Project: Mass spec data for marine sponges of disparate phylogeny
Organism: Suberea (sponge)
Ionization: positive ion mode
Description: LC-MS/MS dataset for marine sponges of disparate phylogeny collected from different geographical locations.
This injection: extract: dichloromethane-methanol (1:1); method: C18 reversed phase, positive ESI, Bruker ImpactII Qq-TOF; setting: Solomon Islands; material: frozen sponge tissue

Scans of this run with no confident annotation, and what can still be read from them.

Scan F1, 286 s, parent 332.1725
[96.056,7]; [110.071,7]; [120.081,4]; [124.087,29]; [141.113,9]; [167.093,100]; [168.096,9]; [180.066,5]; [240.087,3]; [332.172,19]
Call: By mass alone: 141.113 C6H13N4+, 124.087 C6H10N3+, 110.071 C5H8N3+, 96.056 C4H6N3+. Tentative formulas, best first: C16H22N5O3+, score 0.19.

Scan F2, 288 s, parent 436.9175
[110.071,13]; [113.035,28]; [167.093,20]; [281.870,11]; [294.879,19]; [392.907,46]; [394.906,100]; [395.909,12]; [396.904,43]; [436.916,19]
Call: Likely inorganic or metal-containing ion.

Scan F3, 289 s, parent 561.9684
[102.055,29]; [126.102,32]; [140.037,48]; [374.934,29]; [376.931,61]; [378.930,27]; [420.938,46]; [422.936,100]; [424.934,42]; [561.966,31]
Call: Likely inorganic or metal-containing ion.

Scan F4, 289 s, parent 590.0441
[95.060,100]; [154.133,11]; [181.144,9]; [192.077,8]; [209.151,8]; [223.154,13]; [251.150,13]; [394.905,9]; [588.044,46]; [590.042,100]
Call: By mass alone: 154.133 C8H16N3+, 95.060 C5H7N2+.

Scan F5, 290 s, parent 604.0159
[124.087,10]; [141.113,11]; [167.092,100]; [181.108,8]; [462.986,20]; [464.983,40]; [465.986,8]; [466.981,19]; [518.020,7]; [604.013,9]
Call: By mass alone: 141.113 C6H13N4+, 124.087 C6H10N3+.

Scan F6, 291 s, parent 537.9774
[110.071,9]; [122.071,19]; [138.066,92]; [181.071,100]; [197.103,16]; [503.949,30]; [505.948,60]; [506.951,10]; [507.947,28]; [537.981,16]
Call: By mass alone: 138.066 C6H8N3O+, 122.071 C6H8N3+, 110.071 C5H8N3+.

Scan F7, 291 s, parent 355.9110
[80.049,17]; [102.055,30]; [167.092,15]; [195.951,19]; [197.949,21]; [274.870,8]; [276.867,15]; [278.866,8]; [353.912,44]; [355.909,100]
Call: By mass alone: 102.055 C4H8NO2+, 80.049 C5H6N+.

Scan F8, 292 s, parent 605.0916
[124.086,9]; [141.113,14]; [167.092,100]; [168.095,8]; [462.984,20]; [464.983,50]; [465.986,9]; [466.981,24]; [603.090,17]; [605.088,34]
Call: By mass alone: 141.113 C6H13N4+, 124.086 C6H10N3+.

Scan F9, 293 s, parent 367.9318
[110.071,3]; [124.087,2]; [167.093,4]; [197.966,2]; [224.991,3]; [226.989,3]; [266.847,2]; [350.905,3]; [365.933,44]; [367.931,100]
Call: Likely inorganic or metal-containing ion.

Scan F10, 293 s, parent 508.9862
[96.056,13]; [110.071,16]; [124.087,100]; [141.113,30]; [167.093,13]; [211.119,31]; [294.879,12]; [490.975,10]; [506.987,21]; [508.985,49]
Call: By mass alone: 141.113 C6H13N4+, 124.087 C6H10N3+, 110.071 C5H8N3+, 96.056 C4H6N3+. Commonly read as 110.071 (histidine immonium), though other structures fit.

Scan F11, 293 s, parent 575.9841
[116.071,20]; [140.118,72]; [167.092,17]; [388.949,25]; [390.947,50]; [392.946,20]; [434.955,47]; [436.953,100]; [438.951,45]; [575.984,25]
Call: By mass alone: 140.118 C7H14N3+, 116.071 C5H10NO2+.

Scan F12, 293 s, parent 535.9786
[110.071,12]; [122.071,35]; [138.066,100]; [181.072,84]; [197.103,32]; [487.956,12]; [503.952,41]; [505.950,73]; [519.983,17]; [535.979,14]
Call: Mass differences fit CH4O to 503.952. By mass alone: 138.066 C6H8N3O+, 122.071 C6H8N3+, 110.071 C5H8N3+.

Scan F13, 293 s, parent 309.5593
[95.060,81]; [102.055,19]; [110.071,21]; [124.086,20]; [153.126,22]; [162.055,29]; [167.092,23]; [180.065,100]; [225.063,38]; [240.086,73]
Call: By mass alone: 102.055 C4H8NO2+, 95.060 C5H7N2+.

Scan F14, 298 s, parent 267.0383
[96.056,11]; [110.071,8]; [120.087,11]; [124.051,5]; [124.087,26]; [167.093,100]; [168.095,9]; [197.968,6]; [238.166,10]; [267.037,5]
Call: By mass alone: 110.071 C5H8N3+, 96.056 C4H6N3+.

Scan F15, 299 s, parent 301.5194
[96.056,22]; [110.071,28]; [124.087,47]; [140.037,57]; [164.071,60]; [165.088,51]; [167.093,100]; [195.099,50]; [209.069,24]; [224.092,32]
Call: By mass alone: 96.056 C4H6N3+.

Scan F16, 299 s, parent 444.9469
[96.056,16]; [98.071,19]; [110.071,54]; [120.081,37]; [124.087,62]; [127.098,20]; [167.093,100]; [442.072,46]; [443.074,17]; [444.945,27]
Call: By mass alone: 120.081 C8H10N+, 110.071 C5H8N3+, 98.071 C4H8N3+. Commonly read as 120.081 (phenylalanine immonium), 110.071 (histidine immonium), though other structures fit.

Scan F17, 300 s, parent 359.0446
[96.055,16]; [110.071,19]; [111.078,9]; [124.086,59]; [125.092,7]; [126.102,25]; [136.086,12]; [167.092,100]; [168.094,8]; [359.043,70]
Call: By mass alone: 136.086 C7H10N3+, 126.102 C6H12N3+, 124.086 C6H10N3+, 110.071 C5H8N3+, 96.055 C4H6N3+. Commonly read as 110.071 (histidine immonium), though other structures fit. Tentative formulas, best first: C9H12N4NaO10+, score 0.37.

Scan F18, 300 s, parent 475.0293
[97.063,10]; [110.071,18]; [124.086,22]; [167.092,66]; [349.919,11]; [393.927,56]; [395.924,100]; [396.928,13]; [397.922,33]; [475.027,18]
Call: By mass alone: 124.086 C6H10N3+, 110.071 C5H8N3+. Commonly read as 110.071 (histidine immonium), though other structures fit.

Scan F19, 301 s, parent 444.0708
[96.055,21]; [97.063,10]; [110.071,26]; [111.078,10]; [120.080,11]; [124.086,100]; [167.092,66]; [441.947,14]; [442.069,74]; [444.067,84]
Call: By mass alone: 124.086 C6H10N3+, 120.080 C8H10N+, 110.071 C5H8N3+, 96.055 C4H6N3+. Commonly read as 110.071 (histidine immonium), though other structures fit.

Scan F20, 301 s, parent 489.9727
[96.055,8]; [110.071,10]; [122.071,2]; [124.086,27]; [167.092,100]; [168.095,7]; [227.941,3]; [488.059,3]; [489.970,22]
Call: Tentative composition C15H18Br2N5O4+.

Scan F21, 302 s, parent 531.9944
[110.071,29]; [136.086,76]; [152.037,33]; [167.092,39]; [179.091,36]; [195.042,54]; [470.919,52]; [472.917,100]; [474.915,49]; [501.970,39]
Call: By mass alone: 136.086 C7H10N3+, 110.071 C5H8N3+. Commonly read as 110.071 (histidine immonium), though other structures fit. Tentative formulas, best first: C21H13BrFKN7O2+, score 0.89. If right, neutral C21H13BrFN7O2, [M+K]+.

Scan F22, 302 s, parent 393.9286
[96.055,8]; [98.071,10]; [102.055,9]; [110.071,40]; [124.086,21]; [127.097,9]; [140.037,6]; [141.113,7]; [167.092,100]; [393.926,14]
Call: By mass alone: 141.113 C6H13N4+, 127.097 C5H11N4+, 124.086 C6H10N3+, 110.071 C5H8N3+, 102.055 C4H8NO2+, 98.071 C4H8N3+, 96.055 C4H6N3+. Commonly read as 110.071 (histidine immonium), though other structures fit.

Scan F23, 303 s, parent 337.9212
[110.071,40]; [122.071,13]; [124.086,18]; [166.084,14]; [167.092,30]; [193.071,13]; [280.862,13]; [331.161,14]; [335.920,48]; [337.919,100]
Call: By mass alone: 124.086 C6H10N3+, 122.071 C6H8N3+, 110.071 C5H8N3+. Commonly read as 110.071 (histidine immonium), though other structures fit.

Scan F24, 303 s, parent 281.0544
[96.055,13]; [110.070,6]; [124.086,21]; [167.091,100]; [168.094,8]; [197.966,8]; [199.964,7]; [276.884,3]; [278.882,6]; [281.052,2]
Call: By mass alone: 124.086 C6H10N3+, 96.055 C4H6N3+.

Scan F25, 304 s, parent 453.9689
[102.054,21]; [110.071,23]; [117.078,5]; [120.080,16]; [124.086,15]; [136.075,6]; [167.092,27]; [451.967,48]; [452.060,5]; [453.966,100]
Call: By mass alone: 136.075 C8H10NO+, 124.086 C6H10N3+, 110.071 C5H8N3+, 102.054 C4H8NO2+. Commonly read as 110.071 (histidine immonium), though other structures fit.

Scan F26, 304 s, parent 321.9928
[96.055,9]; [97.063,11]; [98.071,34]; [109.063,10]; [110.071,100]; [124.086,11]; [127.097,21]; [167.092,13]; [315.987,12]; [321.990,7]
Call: By mass alone: 110.071 C5H8N3+, 98.071 C4H8N3+, 96.055 C4H6N3+. Commonly read as 110.071 (histidine immonium), though other structures fit. Tentative formulas, best first: C9H10Cl2N5O2S+, score 0.24.

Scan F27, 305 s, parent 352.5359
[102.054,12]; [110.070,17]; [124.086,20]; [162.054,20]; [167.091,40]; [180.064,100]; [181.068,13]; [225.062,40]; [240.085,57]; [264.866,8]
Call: By mass alone: 124.086 C6H10N3+.

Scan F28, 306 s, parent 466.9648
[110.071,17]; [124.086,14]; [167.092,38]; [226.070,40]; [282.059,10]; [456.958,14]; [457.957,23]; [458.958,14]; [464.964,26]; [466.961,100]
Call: By mass alone: 124.086 C6H10N3+, 110.071 C5H8N3+. Commonly read as 110.071 (histidine immonium), though other structures fit.

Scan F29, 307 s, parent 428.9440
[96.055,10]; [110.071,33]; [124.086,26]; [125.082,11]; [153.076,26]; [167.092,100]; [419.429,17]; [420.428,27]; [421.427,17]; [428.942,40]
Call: By mass alone: 125.082 C5H9N4+, 124.086 C6H10N3+, 110.071 C5H8N3+, 96.055 C4H6N3+. Commonly read as 110.071 (histidine immonium), though other structures fit.

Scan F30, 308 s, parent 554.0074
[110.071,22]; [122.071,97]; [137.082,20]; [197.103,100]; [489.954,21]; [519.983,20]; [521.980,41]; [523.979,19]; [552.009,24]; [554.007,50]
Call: Mass differences fit CH4O to 521.980. By mass alone: 137.082 C6H9N4+, 122.071 C6H8N3+, 110.071 C5H8N3+. Commonly read as 110.071 (histidine immonium), though other structures fit.
